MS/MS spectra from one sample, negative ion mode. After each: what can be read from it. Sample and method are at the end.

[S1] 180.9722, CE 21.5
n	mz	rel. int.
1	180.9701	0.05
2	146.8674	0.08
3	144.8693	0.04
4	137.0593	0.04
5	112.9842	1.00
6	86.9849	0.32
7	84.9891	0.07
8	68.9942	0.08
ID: Reads as inorganic or metal-containing ion. The spectrum may be mixed. RT 1868 s.

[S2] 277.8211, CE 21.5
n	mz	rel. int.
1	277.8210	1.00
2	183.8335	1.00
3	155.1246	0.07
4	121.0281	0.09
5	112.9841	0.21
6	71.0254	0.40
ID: Reads as inorganic or metal-containing ion. RT 1868 s.

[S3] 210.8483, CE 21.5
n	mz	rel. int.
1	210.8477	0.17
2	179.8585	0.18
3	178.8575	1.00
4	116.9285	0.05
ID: Reads as inorganic or metal-containing ion. RT 1865 s.

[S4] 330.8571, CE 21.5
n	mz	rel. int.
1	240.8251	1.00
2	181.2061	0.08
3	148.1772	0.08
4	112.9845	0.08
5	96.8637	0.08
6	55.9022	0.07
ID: Reads as inorganic or metal-containing ion. RT 1867 s.

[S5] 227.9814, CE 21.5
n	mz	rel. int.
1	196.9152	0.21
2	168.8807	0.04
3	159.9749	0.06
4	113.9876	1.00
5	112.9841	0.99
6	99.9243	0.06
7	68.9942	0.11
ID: Reads as inorganic or metal-containing ion. RT 1866 s.

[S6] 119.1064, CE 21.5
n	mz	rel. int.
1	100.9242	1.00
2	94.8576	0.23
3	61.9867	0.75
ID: Reads as inorganic or metal-containing ion. This scan alone may not settle the call. The spectrum may be mixed. RT 1866 s.

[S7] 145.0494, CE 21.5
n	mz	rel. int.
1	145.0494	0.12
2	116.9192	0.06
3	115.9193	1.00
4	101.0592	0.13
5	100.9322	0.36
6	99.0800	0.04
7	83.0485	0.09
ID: Reads as inorganic or metal-containing ion. The spectrum may be mixed. RT 1864 s.

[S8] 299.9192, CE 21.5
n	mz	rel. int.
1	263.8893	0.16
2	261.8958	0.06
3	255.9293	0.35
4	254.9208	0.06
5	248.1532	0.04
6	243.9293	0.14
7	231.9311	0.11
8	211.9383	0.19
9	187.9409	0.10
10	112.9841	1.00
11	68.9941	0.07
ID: Reads as inorganic or metal-containing ion. RT 1866 s.

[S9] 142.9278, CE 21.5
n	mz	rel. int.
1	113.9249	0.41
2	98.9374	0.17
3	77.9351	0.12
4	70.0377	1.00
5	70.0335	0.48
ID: Reads as inorganic or metal-containing ion. This scan alone may not settle the call. The spectrum may be mixed. RT 1863 s.

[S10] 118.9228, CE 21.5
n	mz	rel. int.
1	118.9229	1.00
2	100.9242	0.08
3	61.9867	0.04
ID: Reads as inorganic or metal-containing ion. This scan alone may not settle the call. The spectrum may be mixed. RT 1869 s.

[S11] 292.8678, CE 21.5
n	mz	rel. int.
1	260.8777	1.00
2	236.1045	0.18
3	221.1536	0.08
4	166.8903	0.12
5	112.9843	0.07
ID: Reads as inorganic or metal-containing ion. RT 1863 s.

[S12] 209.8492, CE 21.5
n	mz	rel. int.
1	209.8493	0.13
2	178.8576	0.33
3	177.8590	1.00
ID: Reads as inorganic or metal-containing ion. RT 1866 s.

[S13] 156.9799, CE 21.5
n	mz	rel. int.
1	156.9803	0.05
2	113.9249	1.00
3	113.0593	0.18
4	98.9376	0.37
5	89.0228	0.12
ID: Reads as inorganic or metal-containing ion. The spectrum may be mixed. RT 1867 s.

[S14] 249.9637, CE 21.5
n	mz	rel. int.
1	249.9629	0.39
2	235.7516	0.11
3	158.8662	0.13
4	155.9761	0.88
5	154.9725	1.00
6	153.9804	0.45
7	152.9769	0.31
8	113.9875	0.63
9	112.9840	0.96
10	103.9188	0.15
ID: Reads as inorganic or metal-containing ion. RT 1863 s.

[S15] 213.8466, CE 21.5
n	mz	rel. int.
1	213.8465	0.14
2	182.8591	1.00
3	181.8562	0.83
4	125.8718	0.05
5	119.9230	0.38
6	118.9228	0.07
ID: Reads as inorganic or metal-containing ion. The spectrum may be mixed. RT 1863 s.

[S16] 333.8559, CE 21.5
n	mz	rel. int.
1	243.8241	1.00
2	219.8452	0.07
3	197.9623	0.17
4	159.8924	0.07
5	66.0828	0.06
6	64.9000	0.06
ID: Reads as inorganic or metal-containing ion. This scan alone may not settle the call. RT 1862 s.

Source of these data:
Organism or sample type: Solanum lycopersicum
MS platform: Thermo Q Exactive Plus Orbitrap
Study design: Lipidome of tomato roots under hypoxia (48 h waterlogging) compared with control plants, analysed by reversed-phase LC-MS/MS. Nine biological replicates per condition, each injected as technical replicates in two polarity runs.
Sample metadata: method: C30 reversed phase, negative mode; extract: isopropanol/chloroform/methanol lipid extraction; strain: Moneymaker; treatment: control (no waterlogging); material: roots
Project: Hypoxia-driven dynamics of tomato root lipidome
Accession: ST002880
